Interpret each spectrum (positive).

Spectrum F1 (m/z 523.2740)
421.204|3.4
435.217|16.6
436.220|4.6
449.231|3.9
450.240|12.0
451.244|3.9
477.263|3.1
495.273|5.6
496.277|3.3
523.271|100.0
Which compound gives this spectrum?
Ion C32H35N4O3+, likely [M+H]+ of C32H34N4O3; structure open. Likely class: Tetrapyrroles and derivatives. RT 606 s.
Peaks:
  421.204 C27H25N4O+
  435.217 C28H27N4O+ (C4H8O2 lost)
  449.231 C29H29N4O+ (C3H6O2 lost)
  450.240 C31H32NO2+ (CH3N3O lost)
  477.263 C31H33N4O+ (CH2O2 lost)
  495.273 C31H35N4O2+ (CO lost)
  523.271 C32H35N4O3+ (precursor)

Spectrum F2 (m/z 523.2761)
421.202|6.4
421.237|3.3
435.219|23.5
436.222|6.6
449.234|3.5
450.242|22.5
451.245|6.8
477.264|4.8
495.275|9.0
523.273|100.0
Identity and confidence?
Ion C32H35N4O3+, likely [M+H]+ of C32H34N4O3; structure open. RT 610 s.
Peaks:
  421.202 C27H25N4O+
  421.237 C28H29N4+
  435.219 C28H27N4O+ (C4H8O2 lost)
  449.234 C29H29N4O+ (C3H6O2 lost)
  450.242 C31H32NO2+ (CH3N3O lost)
  477.264 C31H33N4O+ (CH2O2 lost)
  495.275 C31H35N4O2+ (CO lost)
  523.273 C32H35N4O3+ (precursor)

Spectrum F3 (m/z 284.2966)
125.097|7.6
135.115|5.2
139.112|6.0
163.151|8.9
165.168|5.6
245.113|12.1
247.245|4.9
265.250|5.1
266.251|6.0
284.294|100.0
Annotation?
Best ion formula, uncertain: C18H38NO+. A better scan would help confirm this. RT 624 s.

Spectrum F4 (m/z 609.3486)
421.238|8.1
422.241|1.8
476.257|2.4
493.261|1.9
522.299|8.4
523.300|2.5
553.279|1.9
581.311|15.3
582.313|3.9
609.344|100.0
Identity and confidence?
Best ion formula, uncertain: C37H45N4O4+. RT 641 s.
Peaks:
  522.299 C35H40NO3+ (C2H5N3O lost)
  553.279 C33H37N4O4+ (C4H8 lost)
  581.311 C35H41N4O4+ (C2H4 lost)
  609.344 C37H45N4O4+ (precursor)
Structure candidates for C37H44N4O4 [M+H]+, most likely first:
  CCOC(=O)CCC1=C(C)c2cc3[nH]c(cc4[nH]c(cc5nc(cc1n2)C(CCC(=O)OCC)=C5C)c(C)c4CC)c(C)c3C (in silico) 7%
  CCOC(=O)CCC1=C(C)C2=NC1=CC1=NC(=CC3=NC(=CC4=NC(=C2)C(CC)=C4C)C=C3C)C(C)(C)C1CCC(=O)OCC (in silico) 4%
  CCOC(=O)CCC1=C(CCC(=O)OCC)c2cc3[nH]c(cc4cc(C)c(cc5nc(cc1n2)C(CC)=C5C)[nH]4)c(C)c3CC 4%
  other 85%

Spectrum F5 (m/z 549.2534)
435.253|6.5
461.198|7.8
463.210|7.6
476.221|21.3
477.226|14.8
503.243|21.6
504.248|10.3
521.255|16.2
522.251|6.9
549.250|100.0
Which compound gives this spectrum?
Ion C33H33N4O4+, likely [M+H]+ of C33H32N4O4; structure open. A better scan would help confirm this. RT 614 s.
Peaks:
  435.253 C29H31N4+
  461.198 C29H25N4O2+ (C4H8O2 lost)
  463.210 C29H27N4O2+ (C4H6O2 lost)
  476.221 C32H30NO3+ (CH3N3O lost)
  477.226 C30H29N4O2+ (C3H4O2 lost)
  503.243 C32H31N4O2+ (CH2O2 lost)
  521.255 C32H33N4O3+ (CO lost)
  549.250 C33H33N4O4+ (precursor)
Structure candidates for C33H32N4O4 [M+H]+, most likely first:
  C=Cc1c(C)c2cc3nc4c5c6nc(cc7[nH]c(cc1[nH]2)c(C)c7CC)C(C)=C6C(=O)OC5(O)C(=O)CCC4C3C 7%
  C=CC1=C(C)c2cc3[nH]c(c4c5[nH]c(cc6nc(cc1n2)C(C)=C6CC)c(C)c5C(=O)OC4=O)C(CCC=O)C3C (in silico) 7%
  other 86%

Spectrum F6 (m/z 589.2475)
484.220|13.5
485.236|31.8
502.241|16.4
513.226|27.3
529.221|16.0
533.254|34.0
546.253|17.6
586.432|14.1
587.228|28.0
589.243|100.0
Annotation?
Ion C35H33N4O5+, likely [M+H]+ of C35H32N4O5; structure open. Likely class: Tetrapyrroles and derivatives. A better scan would help confirm this. RT 613 s.
Peaks:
  484.220 C29H30N3O4+
  502.241 C34H32NO3+ (CHN3O2 lost)
  513.226 C33H29N4O2+ (C2H4O3 lost)
  529.221 C33H29N4O3+ (C2H4O2 lost)
  533.254 C33H33N4O3+ (C2O2 lost)
  589.243 C35H33N4O5+ (precursor)
Structure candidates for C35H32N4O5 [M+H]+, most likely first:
  C=Cc1c(C)c2cc3nc(c4c5[nH]c(cc6nc(cc1[nH]2)C(C)=C6CC)c(C)c5C(=O)C4C(=O)OC)C(C=CC(=O)O)=C3C 31%
  other 69%

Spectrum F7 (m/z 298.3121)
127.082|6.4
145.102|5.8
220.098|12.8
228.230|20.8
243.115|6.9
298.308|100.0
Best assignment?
Best ion formula, uncertain: C19H40NO+. A better scan would help confirm this. RT 599 s.

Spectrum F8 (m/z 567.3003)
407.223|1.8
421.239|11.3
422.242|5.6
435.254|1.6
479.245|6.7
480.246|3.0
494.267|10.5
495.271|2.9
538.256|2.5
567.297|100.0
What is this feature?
Ion C34H39N4O4+, likely [M+H]+ of C34H38N4O4; structure open. A better scan would help confirm this. RT 489 s.
Peaks:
  421.239 C28H29N4+
  435.254 C29H31N4+
  479.245 C30H31N4O2+ (C4H8O2 lost)
  494.267 C33H36NO3+ (CH3N3O lost)
  567.297 C34H39N4O4+ (precursor)

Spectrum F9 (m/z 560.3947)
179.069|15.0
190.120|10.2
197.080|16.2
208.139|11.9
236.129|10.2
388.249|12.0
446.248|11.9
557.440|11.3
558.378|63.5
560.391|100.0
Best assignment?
Best ion formula, uncertain: C31H55NNaO6+. A better scan would help confirm this. RT 671 s.

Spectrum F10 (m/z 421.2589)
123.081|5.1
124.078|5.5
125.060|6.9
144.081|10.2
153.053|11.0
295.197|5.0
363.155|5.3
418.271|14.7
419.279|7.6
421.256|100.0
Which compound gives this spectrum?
Best ion formula, uncertain: C25H35F2O3+. A better scan would help confirm this. RT 579 s.

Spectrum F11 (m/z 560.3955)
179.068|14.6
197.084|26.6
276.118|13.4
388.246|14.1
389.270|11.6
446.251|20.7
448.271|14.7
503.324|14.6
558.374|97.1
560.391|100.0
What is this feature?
Best ion formula, uncertain: C31H55NNaO6+. A better scan would help confirm this. RT 672 s.
Peaks:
  179.068 C8H12NaO3+
  276.118 C13H19NNaO4+
  388.246 C21H35NNaO4+
  446.251 C23H37NNaO6+
  448.271 C23H39NNaO6+
  560.391 C31H55NNaO6+ (precursor)

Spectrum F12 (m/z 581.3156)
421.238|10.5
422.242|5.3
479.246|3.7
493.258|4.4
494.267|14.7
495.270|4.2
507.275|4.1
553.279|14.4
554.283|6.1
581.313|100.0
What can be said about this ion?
Ion C35H41N4O4+, likely [M+H]+ of C35H40N4O4; structure open. RT 508 s.
Peaks:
  422.242 C25H32N3O3+
  479.246 C30H31N4O2+
  493.258 C31H33N4O2+ (C4H8O2 lost)
  494.267 C33H36NO3+ (C2H5N3O lost)
  507.275 C32H35N4O2+ (C3H6O2 lost)
  553.279 C33H37N4O4+ (C2H4 lost)
  581.313 C35H41N4O4+ (precursor)

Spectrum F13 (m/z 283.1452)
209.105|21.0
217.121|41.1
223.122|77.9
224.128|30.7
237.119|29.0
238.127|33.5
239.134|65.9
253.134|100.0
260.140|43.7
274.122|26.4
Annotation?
Best ion formula, uncertain: C17H19N2O2+. RT 572 s.
Peaks:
  209.105 C14H13N2+ (C3H6O2 lost)
  217.121 C14H17O2+ (C3H2N2 lost)
  223.122 C15H15N2+ (C2H4O2 lost)
  253.134 C16H17N2O+ (CH2O lost)

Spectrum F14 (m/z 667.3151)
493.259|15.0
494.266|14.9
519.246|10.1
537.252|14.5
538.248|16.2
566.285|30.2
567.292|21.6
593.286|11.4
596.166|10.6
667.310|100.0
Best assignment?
Ion C38H43N4O7+, likely [M+H]+ of C38H42N4O7; structure open. A better scan would help confirm this. RT 633 s.
Peaks:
  538.248 C36H32N3O2+
  667.310 C38H43N4O7+ (precursor)

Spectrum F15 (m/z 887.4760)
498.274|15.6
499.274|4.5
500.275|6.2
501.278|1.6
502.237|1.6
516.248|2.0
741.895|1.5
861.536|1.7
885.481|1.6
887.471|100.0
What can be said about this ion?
Ion C46H68N6NaO8S+, likely [M+Na]+ of C46H68N6O8S; structure open. This ion alone may not settle the call. RT 490 s.

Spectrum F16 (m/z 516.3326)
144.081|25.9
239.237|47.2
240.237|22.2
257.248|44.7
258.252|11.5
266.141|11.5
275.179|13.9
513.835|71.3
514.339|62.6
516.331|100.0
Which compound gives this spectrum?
Best ion formula, uncertain: C28H47NNaO6+. A better scan would help confirm this. RT 607 s.
Peaks:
  144.081 C10H10N+
  239.237 C16H31O+
  257.248 C16H33O2+
  266.141 C14H20NO4+
  516.331 C28H47NNaO6+ (precursor)

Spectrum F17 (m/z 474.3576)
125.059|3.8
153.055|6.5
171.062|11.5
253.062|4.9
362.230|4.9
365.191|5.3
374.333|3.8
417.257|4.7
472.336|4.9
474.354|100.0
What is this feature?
Best ion formula, uncertain: C29H48NO4+. A better scan would help confirm this. RT 679 s.

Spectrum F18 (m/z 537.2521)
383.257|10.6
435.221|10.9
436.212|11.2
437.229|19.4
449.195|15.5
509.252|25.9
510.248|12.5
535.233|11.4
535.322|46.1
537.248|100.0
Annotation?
Best ion formula, uncertain: C32H33N4O4+. A better scan would help confirm this. RT 550 s.

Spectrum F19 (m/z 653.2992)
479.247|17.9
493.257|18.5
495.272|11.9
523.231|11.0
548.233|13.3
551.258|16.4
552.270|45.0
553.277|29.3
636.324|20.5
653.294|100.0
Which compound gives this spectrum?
Ion C37H41N4O7+, likely [M+H]+ of C37H40N4O7; structure open. A better scan would help confirm this. RT 614 s.
Peaks:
  523.231 C31H31N4O4+
  551.258 C34H35N2O5+
  553.277 C33H37N4O4+
  653.294 C37H41N4O7+ (precursor)

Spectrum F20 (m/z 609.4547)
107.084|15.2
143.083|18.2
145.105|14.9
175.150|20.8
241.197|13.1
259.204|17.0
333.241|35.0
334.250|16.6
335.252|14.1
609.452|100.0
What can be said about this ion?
Best ion formula, uncertain: C39H61O5+. RT 675 s.
Peaks:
  107.084 C8H11+
  175.150 C13H19+
  241.197 C18H25+
  259.204 C18H27O+
  333.241 C21H33O3+
  609.452 C39H61O5+ (precursor)

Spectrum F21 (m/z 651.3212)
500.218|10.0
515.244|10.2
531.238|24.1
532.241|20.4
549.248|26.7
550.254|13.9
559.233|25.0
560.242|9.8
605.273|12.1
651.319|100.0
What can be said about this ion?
Ion C38H43N4O6+, likely [M+H]+ of C38H42N4O6; structure open. A better scan would help confirm this. RT 640 s.
Peaks:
  531.238 C33H31N4O3+
  549.248 C33H33N4O4+
  560.242 C36H34NO5+ (C2H9N3O lost)
  605.273 C36H37N4O5+ (C2H6O lost)
  651.319 C38H43N4O6+ (precursor)

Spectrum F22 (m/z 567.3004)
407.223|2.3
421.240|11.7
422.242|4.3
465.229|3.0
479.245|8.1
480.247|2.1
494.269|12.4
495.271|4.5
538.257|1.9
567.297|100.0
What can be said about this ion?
Ion C34H39N4O4+, likely [M+H]+ of C34H38N4O4; structure open. Likely class: Tetrapyrroles and derivatives. RT 490 s.
Peaks:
  421.240 C28H29N4+
  465.229 C29H29N4O2+
  479.245 C30H31N4O2+ (C4H8O2 lost)
  494.269 C33H36NO3+ (CH3N3O lost)
  567.297 C34H39N4O4+ (precursor)

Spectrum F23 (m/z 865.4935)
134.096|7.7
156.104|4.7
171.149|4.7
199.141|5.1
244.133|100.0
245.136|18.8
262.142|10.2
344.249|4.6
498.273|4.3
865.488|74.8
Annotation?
Ion C46H69N6O8S+, likely [M+H]+ of C46H68N6O8S; structure open. RT 492 s.
Peaks:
  134.096 C9H12N+
  156.104 C8H14NO2+
  171.149 C9H19N2O+
  244.133 C15H18NO2+
  344.249 C16H34N5OS+
  865.488 C46H69N6O8S+ (precursor)
Structure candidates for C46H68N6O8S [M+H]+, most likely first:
  Precarriebowmide, CCCC1NC(=O)C(C)NC(=O)C(CC(C)C)N(C)C(=O)C(Cc2ccccc2)NC(=O)C(CCSC)NC(=O)C(Cc2ccccc2)N(C)C(=O)C(C(C)C)OC(=O)C1C 44%
  other 56%

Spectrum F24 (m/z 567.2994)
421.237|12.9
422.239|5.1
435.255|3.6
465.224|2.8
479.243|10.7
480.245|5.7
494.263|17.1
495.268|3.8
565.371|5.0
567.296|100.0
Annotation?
Ion C34H39N4O4+, likely [M+H]+ of C34H38N4O4; structure open. Likely class: Tetrapyrroles and derivatives. RT 479 s.
Peaks:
  435.255 C29H31N4+
  465.224 C29H29N4O2+
  479.243 C30H31N4O2+ (C4H8O2 lost)
  567.296 C34H39N4O4+ (precursor)

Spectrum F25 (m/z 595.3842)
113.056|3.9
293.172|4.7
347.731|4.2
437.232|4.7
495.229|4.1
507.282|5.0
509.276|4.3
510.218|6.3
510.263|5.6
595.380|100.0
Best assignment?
Best ion formula, uncertain: C31H56NaO9+. This ion alone may not settle the call. RT 469 s.

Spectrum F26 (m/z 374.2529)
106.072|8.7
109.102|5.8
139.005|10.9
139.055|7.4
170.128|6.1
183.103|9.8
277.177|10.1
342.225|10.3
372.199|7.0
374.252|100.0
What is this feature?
Best ion formula, uncertain: C23H36NOS+. A better scan would help confirm this. RT 492 s.

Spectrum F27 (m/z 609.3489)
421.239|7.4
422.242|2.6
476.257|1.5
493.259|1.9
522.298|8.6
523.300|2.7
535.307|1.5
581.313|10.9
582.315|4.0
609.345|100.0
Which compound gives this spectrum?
Best ion formula, uncertain: C37H45N4O4+. RT 639 s.
Peaks:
  522.298 C35H40NO3+ (C2H5N3O lost)
  535.307 C34H39N4O2+ (C3H6O2 lost)
  581.313 C35H41N4O4+ (C2H4 lost)
  609.345 C37H45N4O4+ (precursor)
Structure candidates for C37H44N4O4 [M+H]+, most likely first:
  CCOC(=O)CCC1=C(C)c2cc3[nH]c(cc4[nH]c(cc5nc(cc1n2)C(CCC(=O)OCC)=C5C)c(C)c4CC)c(C)c3C (in silico) 7%
  CCOC(=O)CCC1=C(C)C2=NC1=CC1=NC(=CC3=NC(=CC4=NC(=C2)C(CC)=C4C)C=C3C)C(C)(C)C1CCC(=O)OCC (in silico) 4%
  CCOC(=O)CCC1=C(CCC(=O)OCC)c2cc3[nH]c(cc4cc(C)c(cc5nc(cc1n2)C(CC)=C5C)[nH]4)c(C)c3CC 4%
  other 85%

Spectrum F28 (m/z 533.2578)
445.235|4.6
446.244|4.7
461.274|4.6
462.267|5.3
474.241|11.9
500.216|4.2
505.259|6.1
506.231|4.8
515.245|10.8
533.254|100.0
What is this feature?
Best ion formula, uncertain: C33H33N4O3+. A better scan would help confirm this. RT 613 s.

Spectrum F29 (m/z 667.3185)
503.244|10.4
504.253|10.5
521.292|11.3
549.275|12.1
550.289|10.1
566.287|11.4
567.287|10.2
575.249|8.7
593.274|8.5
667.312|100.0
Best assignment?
Ion C38H43N4O7+, likely [M+H]+ of C38H42N4O7; structure open. A better scan would help confirm this. RT 668 s.
Peaks:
  593.274 C35H37N4O5+ (C3H6O2 lost)
  667.312 C38H43N4O7+ (precursor)
Structure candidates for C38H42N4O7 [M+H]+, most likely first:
  C=Cc1c(C)c2cc3nc(c4c5nc(cc6[nH]c(cc1[nH]2)c(C)c6CC)C(C)=C5C(=O)OC4(O)C(=O)OCC)C(CCC(=O)OCC)C3C 36%
  COC(=O)CCC1=C(C)C2=NC1=CC1=NC(=Cc3[nH]c(c(=C(C)O)c3C)=CC3=NC(=C2)C(CCC(=O)OC)=C3C)C(C)=C1CCC(=O)OC 5%
  CCOC(=O)CC(O)=c1c(C)c2[nH]c1=CC1=NC(=CC3=NC(=CC4=NC(=C2)C(C)=C4CCC(=O)OC)C(CCC(=O)OC)=C3C)C(C)=C1C 3%
  other 56%

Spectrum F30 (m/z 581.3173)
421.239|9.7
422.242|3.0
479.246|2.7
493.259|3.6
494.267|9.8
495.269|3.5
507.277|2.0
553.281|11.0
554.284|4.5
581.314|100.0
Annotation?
Ion C35H41N4O4+, likely [M+H]+ of C35H40N4O4; structure open. RT 514 s.
Peaks:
  479.246 C30H31N4O2+
  493.259 C31H33N4O2+ (C4H8O2 lost)
  494.267 C33H36NO3+ (C2H5N3O lost)
  507.277 C32H35N4O2+ (C3H6O2 lost)
  553.281 C33H37N4O4+ (C2H4 lost)
  581.314 C35H41N4O4+ (precursor)

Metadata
Sample origin: Cyanobacteria
Acquired on: maXis
Preparation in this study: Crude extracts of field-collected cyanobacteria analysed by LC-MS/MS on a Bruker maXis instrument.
Sample metadata: method: maXis LC-MS/MS; material: field-collected marine cyanobacteria crude extract
Title: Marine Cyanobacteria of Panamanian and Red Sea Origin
